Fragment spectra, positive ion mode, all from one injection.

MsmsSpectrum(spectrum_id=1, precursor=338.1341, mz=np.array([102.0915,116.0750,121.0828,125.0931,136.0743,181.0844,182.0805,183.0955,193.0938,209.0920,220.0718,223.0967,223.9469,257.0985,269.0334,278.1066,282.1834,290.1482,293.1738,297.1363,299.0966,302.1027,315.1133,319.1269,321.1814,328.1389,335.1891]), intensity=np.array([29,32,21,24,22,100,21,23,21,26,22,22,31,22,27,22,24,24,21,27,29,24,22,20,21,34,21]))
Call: Tentative composition C18H21NNaO4+. This ion alone may not settle the call. It comes off at 90 s.

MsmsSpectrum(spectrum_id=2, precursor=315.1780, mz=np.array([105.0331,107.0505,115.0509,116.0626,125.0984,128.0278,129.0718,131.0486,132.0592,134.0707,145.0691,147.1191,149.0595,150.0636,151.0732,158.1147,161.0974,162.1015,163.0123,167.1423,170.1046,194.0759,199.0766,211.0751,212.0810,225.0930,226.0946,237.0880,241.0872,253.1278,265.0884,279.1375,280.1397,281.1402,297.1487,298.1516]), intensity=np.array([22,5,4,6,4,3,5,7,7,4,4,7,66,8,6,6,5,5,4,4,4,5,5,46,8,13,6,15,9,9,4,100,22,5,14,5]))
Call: Tentative composition C16H27O6+. This spectrum alone may not be enough to confirm it. Some main peaks are unassigned, so the spectrum may be mixed. It comes off at 202 s.

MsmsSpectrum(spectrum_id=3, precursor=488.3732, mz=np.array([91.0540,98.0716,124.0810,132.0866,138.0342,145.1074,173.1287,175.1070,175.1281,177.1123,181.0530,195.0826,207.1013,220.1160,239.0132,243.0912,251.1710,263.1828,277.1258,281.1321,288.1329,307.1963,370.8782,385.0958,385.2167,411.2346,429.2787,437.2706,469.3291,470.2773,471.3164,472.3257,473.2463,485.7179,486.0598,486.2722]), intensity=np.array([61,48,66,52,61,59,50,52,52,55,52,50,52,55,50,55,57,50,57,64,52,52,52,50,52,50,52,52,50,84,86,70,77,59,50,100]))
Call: Tentative composition C30H50NO4+. It comes off at 226 s.

MsmsSpectrum(spectrum_id=4, precursor=332.1690, mz=np.array([105.0342,106.0331,121.1045,129.9812,149.0598,150.0580,187.9995,239.0099,261.0120,290.2155,315.1143,329.2126]), intensity=np.array([20,7,4,3,100,11,3,4,4,4,3,4]), ann=["C7H5O+","","","","C9H9O2+","","","","","","",""])
Call: Tentative composition C15H26NO7+. This spectrum alone may not be enough to confirm it. Confidence 0.53. It comes off at 506 s.

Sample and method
Sample origin: Homo sapiens
Acquired on: maXis
Study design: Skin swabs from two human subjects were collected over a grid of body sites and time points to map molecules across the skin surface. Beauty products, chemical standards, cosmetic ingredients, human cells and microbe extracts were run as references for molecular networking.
Material: skin swab
Data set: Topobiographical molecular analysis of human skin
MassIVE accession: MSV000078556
